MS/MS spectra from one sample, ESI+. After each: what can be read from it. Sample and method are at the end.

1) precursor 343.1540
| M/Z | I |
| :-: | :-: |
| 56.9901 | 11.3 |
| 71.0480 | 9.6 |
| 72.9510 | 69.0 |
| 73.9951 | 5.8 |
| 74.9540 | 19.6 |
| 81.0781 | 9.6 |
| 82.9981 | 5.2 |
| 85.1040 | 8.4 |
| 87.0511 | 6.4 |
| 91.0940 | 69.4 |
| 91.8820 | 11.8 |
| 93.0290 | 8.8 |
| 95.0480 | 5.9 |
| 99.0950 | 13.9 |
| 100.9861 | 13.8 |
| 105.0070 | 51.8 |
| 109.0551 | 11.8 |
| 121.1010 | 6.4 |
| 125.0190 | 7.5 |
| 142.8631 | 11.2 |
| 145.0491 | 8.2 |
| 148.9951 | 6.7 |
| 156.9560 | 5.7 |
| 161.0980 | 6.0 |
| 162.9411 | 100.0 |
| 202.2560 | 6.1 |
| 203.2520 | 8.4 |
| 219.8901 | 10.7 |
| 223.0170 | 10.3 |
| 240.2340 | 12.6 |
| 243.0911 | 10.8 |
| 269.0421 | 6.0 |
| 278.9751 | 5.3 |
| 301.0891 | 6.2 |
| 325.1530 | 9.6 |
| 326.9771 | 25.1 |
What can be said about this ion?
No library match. Formula: undetermined. Observed at 3.3 min.

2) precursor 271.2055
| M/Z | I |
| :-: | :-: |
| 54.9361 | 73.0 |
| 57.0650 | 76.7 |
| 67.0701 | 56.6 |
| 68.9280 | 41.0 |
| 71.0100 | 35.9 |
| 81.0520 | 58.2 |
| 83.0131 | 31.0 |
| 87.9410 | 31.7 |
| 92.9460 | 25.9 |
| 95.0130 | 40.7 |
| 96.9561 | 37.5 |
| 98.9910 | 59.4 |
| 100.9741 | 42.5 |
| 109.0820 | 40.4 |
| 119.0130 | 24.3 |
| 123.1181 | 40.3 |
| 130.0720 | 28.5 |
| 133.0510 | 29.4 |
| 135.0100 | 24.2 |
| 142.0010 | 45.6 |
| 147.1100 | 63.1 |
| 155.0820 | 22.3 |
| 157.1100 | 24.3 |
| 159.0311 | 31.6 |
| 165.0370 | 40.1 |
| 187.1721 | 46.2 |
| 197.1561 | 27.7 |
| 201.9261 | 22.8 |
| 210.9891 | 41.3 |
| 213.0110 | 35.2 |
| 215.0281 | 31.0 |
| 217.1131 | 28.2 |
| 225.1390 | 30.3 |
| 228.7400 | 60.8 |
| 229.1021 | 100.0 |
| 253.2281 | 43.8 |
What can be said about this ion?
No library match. Formula: undetermined. Observed at 3.3 min.

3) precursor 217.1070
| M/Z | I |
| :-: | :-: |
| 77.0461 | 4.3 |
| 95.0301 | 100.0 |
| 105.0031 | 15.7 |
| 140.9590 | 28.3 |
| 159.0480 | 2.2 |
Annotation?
Tentative composition C10H17O5+. Another ion of the same compound would help confirm this. Much of the strong signal is not assigned to this ion. Observed at 3.4 min.

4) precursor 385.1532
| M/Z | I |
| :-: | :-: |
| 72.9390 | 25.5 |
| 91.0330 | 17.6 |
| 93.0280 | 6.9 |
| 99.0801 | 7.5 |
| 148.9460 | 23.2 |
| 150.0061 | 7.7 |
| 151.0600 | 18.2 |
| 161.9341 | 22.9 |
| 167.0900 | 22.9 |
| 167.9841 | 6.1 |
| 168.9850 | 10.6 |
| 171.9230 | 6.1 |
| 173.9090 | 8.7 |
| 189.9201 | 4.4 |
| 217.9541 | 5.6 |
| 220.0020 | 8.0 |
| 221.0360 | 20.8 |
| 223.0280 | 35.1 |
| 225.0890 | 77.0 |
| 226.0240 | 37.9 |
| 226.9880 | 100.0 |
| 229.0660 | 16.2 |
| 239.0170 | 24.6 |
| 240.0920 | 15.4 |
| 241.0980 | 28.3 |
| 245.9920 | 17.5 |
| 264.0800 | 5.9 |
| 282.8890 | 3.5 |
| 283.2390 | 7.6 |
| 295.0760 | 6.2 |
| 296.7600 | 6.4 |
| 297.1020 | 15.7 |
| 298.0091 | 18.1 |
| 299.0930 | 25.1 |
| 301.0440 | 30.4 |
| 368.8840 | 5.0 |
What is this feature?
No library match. Formula: undetermined. Observed at 3.4 min.

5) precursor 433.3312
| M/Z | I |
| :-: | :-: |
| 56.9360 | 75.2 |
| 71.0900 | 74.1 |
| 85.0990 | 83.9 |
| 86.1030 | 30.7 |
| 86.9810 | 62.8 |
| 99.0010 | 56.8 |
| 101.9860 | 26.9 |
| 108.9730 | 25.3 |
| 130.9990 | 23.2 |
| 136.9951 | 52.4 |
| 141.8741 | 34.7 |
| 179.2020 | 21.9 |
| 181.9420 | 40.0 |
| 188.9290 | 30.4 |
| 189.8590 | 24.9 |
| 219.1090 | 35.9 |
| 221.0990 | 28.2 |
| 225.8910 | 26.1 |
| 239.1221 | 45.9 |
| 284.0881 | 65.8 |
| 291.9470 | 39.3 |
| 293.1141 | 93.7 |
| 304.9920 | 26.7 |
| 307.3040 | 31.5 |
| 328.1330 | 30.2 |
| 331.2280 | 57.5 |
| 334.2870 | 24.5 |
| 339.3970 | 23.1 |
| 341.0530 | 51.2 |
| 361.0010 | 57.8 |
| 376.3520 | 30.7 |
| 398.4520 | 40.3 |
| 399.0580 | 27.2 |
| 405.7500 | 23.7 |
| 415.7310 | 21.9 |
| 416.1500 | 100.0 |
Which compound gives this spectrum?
Tentative composition C27H45O4+. Much of the strong signal is not assigned to this ion. Observed at 3.3 min.

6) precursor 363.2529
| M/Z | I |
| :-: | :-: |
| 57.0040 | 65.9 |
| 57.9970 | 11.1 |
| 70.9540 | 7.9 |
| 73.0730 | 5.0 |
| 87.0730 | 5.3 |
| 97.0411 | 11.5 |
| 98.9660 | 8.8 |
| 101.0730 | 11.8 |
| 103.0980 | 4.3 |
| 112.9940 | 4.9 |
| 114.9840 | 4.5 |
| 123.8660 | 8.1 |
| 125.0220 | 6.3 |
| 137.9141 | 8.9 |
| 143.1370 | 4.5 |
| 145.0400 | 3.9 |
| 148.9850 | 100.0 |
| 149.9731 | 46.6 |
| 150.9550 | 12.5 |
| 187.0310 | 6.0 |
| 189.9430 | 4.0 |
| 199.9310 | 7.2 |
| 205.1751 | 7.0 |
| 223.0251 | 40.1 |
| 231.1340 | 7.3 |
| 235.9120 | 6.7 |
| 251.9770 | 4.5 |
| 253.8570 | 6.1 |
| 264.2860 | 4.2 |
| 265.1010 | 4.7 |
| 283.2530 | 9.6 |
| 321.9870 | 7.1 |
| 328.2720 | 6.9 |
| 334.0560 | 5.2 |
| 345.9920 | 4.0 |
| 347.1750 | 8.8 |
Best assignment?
Tentative composition C22H35O4+. Much of the strong signal is not assigned to this ion. Observed at 3.4 min.

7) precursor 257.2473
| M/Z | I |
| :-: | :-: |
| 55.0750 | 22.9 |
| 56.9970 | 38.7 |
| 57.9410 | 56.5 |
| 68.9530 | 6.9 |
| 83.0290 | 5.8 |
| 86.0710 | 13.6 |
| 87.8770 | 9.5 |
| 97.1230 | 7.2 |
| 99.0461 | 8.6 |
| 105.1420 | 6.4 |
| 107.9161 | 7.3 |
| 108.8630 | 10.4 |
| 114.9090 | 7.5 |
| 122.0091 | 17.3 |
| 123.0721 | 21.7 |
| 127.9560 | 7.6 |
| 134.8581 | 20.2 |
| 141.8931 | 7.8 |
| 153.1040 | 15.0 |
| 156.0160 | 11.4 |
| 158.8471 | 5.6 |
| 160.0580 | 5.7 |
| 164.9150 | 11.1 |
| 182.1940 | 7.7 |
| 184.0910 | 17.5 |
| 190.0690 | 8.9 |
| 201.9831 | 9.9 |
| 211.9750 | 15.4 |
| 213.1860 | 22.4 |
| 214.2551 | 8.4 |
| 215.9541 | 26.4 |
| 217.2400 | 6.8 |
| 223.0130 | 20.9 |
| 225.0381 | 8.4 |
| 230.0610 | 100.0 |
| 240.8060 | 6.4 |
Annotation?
Tentative composition C16H33O2+. Much of the strong signal is not assigned to this ion. Observed at 3.3 min.

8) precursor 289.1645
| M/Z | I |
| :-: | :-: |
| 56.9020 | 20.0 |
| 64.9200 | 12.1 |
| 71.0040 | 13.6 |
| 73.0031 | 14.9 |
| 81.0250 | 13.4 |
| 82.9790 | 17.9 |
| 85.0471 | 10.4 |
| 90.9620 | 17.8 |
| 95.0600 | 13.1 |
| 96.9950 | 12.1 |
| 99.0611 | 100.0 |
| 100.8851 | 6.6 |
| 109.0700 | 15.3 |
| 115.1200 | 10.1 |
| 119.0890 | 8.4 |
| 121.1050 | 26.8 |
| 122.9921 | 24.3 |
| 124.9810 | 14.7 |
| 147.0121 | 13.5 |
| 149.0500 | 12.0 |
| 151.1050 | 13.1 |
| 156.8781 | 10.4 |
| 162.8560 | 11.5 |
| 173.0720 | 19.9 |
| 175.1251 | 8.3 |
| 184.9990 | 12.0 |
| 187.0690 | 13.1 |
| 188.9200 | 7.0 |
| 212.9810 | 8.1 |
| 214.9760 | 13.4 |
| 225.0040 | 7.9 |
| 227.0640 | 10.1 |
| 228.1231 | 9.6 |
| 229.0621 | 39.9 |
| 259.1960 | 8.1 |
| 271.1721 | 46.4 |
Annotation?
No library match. Formula: undetermined. Observed at 3.4 min.

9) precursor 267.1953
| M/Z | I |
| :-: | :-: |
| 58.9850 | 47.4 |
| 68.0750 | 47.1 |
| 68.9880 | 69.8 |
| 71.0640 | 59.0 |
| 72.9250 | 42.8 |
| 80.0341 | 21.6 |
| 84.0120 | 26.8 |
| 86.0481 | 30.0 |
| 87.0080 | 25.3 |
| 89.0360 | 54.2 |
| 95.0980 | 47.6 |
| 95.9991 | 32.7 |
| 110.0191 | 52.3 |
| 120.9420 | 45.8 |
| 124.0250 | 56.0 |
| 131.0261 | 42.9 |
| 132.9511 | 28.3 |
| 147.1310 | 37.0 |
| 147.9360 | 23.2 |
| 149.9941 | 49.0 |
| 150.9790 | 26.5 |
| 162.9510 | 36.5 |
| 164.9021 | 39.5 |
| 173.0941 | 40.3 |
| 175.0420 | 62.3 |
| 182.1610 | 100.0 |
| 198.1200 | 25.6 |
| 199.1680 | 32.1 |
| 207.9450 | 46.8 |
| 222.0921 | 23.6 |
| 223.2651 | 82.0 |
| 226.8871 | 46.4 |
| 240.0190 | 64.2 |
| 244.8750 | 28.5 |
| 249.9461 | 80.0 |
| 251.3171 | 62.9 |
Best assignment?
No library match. Formula: undetermined. Observed at 3.3 min.

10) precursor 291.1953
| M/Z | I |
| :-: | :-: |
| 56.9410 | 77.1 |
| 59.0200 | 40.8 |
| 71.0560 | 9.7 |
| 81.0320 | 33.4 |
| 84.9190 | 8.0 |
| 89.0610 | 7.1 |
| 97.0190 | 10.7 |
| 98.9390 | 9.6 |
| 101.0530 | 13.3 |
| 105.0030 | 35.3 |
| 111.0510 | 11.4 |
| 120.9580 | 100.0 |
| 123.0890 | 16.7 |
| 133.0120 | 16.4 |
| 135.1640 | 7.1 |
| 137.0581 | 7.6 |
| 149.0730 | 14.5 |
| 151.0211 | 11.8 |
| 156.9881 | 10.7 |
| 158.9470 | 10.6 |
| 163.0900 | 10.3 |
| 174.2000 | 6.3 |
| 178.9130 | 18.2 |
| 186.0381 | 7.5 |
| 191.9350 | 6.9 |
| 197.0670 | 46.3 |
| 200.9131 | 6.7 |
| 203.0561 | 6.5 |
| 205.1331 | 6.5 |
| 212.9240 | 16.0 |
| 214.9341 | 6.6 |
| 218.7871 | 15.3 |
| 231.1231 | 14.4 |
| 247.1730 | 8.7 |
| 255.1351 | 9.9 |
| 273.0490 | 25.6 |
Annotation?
Tentative composition C18H27O3+. Much of the strong signal is not assigned to this ion. Observed at 3.4 min.

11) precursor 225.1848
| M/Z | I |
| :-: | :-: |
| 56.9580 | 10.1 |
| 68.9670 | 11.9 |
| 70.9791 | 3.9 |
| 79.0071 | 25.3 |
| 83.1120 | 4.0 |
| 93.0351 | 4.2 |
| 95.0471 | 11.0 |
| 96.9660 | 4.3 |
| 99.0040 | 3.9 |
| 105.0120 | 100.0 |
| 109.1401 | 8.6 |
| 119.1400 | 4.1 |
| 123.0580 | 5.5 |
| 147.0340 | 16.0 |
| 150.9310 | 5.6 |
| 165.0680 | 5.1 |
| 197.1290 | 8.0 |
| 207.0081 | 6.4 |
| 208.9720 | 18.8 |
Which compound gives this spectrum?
Ion formula C14H25O2+; adduct and structure open. A better scan would help confirm this. Observed at 3.3 min.

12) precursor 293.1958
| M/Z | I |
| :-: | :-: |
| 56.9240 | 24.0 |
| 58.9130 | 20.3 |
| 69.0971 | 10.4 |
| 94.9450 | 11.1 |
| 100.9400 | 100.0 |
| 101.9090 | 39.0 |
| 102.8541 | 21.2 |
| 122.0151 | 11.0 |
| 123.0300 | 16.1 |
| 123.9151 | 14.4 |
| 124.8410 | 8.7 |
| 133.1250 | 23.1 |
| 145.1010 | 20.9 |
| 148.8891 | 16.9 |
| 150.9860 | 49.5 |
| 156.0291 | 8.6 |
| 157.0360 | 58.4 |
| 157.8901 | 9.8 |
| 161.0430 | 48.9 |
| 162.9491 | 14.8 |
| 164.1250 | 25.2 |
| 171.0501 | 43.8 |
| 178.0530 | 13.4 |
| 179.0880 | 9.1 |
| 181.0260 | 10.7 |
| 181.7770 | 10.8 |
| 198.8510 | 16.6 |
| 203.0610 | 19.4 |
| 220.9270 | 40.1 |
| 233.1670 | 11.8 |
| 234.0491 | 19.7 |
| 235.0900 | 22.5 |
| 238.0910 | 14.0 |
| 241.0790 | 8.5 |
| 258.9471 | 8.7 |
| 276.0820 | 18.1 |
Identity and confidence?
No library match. Formula: undetermined. Observed at 3.3 min.

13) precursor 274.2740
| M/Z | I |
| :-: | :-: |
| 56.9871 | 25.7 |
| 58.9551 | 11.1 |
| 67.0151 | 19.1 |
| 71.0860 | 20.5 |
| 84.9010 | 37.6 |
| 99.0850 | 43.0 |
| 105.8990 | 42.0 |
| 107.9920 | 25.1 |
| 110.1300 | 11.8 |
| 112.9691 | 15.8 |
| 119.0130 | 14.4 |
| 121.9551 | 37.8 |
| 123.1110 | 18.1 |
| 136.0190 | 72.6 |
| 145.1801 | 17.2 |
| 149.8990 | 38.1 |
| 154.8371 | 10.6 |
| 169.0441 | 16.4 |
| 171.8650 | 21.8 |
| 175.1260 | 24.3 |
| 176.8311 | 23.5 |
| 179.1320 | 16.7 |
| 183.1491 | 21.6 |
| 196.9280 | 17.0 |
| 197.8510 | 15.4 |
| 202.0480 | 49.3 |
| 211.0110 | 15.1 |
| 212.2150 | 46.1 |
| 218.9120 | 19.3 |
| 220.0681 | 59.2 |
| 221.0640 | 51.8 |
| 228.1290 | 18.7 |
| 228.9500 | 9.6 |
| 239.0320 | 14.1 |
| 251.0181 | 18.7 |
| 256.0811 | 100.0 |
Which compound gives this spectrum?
Tentative composition C16H36NO2+. Observed at 3.3 min.

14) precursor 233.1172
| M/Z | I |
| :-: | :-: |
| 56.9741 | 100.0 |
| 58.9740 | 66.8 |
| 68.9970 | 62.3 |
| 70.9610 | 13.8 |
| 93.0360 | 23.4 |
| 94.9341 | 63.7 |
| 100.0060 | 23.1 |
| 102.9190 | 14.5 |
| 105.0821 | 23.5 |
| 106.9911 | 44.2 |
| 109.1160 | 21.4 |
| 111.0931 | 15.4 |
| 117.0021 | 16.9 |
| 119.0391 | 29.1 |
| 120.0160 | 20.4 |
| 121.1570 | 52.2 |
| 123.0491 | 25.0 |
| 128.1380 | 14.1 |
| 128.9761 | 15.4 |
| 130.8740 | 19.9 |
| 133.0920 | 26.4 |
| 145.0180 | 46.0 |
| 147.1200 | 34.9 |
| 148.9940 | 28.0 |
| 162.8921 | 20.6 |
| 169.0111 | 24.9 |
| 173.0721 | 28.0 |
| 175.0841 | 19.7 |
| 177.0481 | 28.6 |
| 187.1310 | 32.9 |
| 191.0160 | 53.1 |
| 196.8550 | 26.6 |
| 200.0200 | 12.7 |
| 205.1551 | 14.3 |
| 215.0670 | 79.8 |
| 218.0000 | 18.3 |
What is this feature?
Tentative composition C14H17O3+. Another ion of the same compound would help confirm this. Much of the strong signal is not assigned to this ion. Observed at 3.3 min.

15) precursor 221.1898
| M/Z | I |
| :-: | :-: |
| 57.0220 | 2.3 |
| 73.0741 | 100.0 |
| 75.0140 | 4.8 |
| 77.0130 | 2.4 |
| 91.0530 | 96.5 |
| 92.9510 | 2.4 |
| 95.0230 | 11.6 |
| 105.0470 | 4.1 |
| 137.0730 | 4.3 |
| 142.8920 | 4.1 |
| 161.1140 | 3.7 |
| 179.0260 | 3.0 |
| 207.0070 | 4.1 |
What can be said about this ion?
Likely siloxane background ion. A better scan would help confirm this. Confidence 0.93. Observed at 3.3 min.

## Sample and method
Species: Homo sapiens
Acquired on: Orbitrap Eclipse
Study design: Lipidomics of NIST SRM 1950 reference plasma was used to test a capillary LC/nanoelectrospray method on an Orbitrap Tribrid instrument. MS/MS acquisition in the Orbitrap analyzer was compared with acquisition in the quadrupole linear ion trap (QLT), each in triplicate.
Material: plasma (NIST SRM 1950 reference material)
Method: MS/MS in quadrupole linear ion trap
Study: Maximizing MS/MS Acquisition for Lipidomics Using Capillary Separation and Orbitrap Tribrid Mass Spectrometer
